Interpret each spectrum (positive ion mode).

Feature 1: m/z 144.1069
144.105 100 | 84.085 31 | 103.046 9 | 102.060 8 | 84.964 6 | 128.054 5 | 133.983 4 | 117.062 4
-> Mass differences fit C3H6 to 102.060, C2H4O2 to 84.085. Formula: undetermined. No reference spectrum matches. Retention time: 0.8 min.

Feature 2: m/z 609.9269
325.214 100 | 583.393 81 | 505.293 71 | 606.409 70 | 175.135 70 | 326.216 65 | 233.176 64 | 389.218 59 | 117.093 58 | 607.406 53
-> Formula: undetermined. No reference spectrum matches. Retention time: 8.2 min.

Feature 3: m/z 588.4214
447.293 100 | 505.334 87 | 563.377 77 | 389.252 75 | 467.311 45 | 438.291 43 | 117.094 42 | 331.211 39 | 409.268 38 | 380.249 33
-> Formula: undetermined. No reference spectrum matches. Retention time: 10.2 min.

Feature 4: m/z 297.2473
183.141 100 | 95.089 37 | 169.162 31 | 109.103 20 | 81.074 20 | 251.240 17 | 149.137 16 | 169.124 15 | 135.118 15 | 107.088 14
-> Mass differences fit CH2O2 to 251.240. Formula: undetermined. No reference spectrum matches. Retention time: 7.2 min.

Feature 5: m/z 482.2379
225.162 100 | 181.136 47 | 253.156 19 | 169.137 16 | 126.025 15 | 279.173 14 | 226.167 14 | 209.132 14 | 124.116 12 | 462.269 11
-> Formula: undetermined. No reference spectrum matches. Retention time: 4.4 min.

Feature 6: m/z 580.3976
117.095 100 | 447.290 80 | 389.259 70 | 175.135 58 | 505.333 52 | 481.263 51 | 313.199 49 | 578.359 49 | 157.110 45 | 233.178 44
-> Formula: undetermined. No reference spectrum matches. Retention time: 8.3 min.

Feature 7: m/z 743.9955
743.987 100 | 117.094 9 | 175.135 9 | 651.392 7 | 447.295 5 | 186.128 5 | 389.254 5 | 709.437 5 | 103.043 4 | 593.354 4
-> Formula: undetermined. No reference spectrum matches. Retention time: 8.6 min.

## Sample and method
Source: Mus musculus
Mass spectrometer: impact
Preparation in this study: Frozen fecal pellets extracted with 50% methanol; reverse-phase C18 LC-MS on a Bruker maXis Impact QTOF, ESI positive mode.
Time: day 10 post-infection
Treatment: uninfected control
Latitude and longitude as deposited: 32.84 N, 117.26 W
Infection phase: post
Health: healthy
Material: feces
Extract: 50% methanol
Method: LC-MS C18 positive ESI, maXis Impact
Keywords: Chagas, fecal, Trypanosoma cruzi
